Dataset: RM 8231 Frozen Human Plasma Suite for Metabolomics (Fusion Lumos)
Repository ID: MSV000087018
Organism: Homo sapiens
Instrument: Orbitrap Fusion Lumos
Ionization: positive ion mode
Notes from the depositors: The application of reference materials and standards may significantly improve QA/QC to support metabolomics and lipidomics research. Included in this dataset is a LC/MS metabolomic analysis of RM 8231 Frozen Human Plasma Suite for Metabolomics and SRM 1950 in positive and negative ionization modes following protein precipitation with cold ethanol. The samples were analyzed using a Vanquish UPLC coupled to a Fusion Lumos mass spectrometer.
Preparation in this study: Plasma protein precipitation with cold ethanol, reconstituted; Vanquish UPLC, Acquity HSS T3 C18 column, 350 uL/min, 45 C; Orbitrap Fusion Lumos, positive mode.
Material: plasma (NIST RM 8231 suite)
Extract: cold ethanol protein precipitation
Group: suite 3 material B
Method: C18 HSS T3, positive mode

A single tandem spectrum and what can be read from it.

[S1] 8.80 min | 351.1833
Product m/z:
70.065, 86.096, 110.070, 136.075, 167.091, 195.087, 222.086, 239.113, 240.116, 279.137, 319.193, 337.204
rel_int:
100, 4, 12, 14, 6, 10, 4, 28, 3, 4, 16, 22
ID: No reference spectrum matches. Formula: undetermined. Low-mass fragments fit 167.091 C7H11N4O+, 136.075 C8H10NO+, 110.070 C5H8N3+, 70.065 C4H8N+. Often a marker: 70.065 (proline immonium); isomers are possible.
